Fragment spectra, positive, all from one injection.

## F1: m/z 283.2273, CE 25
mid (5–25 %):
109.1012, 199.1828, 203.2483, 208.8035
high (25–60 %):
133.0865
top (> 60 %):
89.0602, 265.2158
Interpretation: Tentative composition C17H31O3+. Estimated probability 0.74. The spectrum may be mixed. tR 21.2 min.
Peaks: m/z 109.1012 C8H13+ (loss of C9H18O3)

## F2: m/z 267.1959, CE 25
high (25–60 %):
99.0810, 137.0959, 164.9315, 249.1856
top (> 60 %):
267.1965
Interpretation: Tentative composition C16H27O3+. Estimated probability 0.68. tR 21.2 min.
Ranked candidates for C16H26O3 [M+H]+: 5-hexyl-2-(1-hydroxycyclohexyl)furan-3-one, CCCCCCC1=CC(=O)C(C2(O)CCCCC2)O1: 7%; 3,4-Dimethyl-5-propyl-2-furanheptanoic acid, CCCc1oc(CCCCCCC(=O)O)c(C)c1C: 3%; something else: 90%
Peaks: m/z 99.0810 C6H11O+ (loss of C10H16O2); m/z 137.0959 C9H13O+ (loss of C7H14O2); m/z 249.1856 C16H25O2+ (loss of H2O); m/z 267.1965 precursor

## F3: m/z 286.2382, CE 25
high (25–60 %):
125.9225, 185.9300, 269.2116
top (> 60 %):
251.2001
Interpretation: Tentative composition C16H32NO3+. tR 21.2 min.

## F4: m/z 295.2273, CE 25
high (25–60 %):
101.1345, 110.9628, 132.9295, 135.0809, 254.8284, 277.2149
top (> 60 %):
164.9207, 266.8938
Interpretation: Tentative composition C18H31O3+. This scan alone may not settle the call. Much of the strong signal is not assigned to this ion. The spectrum may be mixed. tR 21.2 min.

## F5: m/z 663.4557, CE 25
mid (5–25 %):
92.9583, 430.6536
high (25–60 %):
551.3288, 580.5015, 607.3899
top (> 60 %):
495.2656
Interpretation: Composition C42H64O4P+; not identified further. This scan alone may not settle the call. tR 21.2 min.

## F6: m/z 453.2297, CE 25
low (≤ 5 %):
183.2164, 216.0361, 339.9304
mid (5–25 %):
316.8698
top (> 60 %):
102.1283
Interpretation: Small ions: 102.1283 C6H16N+. tR 21.2 min.

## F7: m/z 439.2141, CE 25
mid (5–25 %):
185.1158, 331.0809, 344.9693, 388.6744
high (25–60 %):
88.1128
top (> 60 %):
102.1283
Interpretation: Small ions: 102.1283 C6H16N+, 88.1128 C5H14N+. tR 21.2 min.

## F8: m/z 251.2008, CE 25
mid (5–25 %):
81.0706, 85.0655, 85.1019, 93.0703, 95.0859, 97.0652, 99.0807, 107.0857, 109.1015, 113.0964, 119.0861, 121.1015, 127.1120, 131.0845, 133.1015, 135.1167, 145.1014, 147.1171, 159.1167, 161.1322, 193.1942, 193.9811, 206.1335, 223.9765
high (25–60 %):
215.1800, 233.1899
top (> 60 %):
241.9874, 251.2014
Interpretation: Composition C16H27O2+; not identified further. Estimated probability 0.91. tR 21.2 min.
Peaks: m/z 81.0706 C6H9+ (loss of C10H18O2); m/z 85.0655 C5H9O+ (loss of C11H18O); m/z 85.1019 C6H13+ (loss of C10H14O2); m/z 93.0703 C7H9+ (loss of C9H18O2); m/z 95.0859 C7H11+ (loss of C9H16O2); m/z 97.0652 C6H9O+ (loss of C10H18O); m/z 99.0807 C6H11O+ (loss of C10H16O); m/z 107.0857 C8H11+ (loss of C8H16O2); m/z 109.1015 C8H13+ (loss of C8H14O2); m/z 113.0964 C7H13O+ (loss of C9H14O); m/z 119.0861 C9H11+ (loss of C7H16O2); m/z 121.1015 C9H13+ (loss of C7H14O2); m/z 127.1120 C8H15O+ (loss of C8H12O); m/z 133.1015 C10H13+ (loss of C6H14O2); m/z 135.1167 C10H15+ (loss of C6H12O2); m/z 147.1171 C11H15+ (loss of C5H12O2); m/z 215.1800 C16H23+ (loss of 2 H2O); m/z 251.2014 precursor

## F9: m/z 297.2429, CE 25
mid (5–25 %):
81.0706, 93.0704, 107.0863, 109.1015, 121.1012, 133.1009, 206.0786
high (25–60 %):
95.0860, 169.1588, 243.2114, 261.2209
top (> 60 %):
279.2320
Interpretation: Composition C18H33O3+; not identified further. Estimated probability 1.00. tR 21.2 min.
Peaks: m/z 81.0706 C6H9+; m/z 93.0704 C7H9+; m/z 95.0860 C7H11+; m/z 107.0863 C8H11+ (loss of C10H22O3); m/z 109.1015 C8H13+ (loss of C10H20O3); m/z 121.1012 C9H13+ (loss of C9H20O3); m/z 133.1009 C10H13+ (loss of C8H20O3); m/z 169.1588 C11H21O+ (loss of C7H12O2); m/z 243.2114 C18H27+ (loss of 3 H2O)

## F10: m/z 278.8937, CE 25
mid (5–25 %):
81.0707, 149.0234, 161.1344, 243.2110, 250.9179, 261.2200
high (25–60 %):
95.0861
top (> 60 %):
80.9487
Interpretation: No confident match or formula. The spectrum may be mixed. tR 21.3 min.

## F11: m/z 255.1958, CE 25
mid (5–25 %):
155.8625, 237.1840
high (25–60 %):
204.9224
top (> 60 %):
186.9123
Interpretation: Tentative composition C15H27O3+. This ion alone may not settle the call. Much of the strong signal is not assigned to this ion. The spectrum may be mixed. tR 21.3 min.

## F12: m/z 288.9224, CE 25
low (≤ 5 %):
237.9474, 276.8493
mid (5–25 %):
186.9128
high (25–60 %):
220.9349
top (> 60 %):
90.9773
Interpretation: Likely inorganic or metal-containing ion. Estimated probability 0.65. tR 21.3 min.

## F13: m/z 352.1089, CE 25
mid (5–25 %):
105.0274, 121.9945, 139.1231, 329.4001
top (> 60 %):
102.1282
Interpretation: Small ions: 139.1231 C8H15N2+, 102.1282 C6H16N+. tR 21.3 min.

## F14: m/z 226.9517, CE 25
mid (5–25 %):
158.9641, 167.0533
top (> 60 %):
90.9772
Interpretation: Likely salt cluster ion: C3HO4F3Na3+. Estimated probability 0.97. tR 21.3 min.

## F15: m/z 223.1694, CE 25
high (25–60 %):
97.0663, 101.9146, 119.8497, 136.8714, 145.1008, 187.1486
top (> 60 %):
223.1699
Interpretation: Composition C14H23O2+; not identified further. This scan alone may not settle the call. The spectrum may be mixed. tR 21.3 min.

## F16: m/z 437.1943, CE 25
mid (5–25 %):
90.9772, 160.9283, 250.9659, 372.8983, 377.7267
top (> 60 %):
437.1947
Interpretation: Tentative composition C24H30NaO6+. This ion alone may not settle the call. tR 21.3 min.

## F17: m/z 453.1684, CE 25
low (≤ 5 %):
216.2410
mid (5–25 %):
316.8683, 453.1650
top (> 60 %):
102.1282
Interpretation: Tentative composition C24H30KO6+. This ion alone may not settle the call. Much of the strong signal is not assigned to this ion. The spectrum may be mixed. tR 21.3 min.

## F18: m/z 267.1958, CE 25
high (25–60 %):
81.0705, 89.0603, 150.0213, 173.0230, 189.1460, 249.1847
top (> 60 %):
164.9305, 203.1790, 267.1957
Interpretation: Tentative composition C16H27O3+. This scan alone may not settle the call. tR 21.3 min.

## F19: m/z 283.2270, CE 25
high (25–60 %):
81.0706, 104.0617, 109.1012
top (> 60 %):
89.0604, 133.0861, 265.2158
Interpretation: C17H31O3+; most likely C17H30O3 as [M+H]+. No structure assigned. Estimated probability 0.77. The spectrum may be mixed. tR 21.3 min.
Peaks: m/z 81.0706 C6H9+; m/z 104.0617 C8H8+•; m/z 109.1012 C8H13+ (loss of C9H18O3)

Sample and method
Instrument: Thermo Q Exactive Orbitrap
Sample: run type: pooled QC; method: positive ion mode; material: Renal cancer cells (RCC4); chromatography: Reversed phase; ACQUITY UPLC CSH C18 (150 x 2.1mm,1.7um); sample source: Renal cancer cells (RCC4) Factor Value[Ion
Study: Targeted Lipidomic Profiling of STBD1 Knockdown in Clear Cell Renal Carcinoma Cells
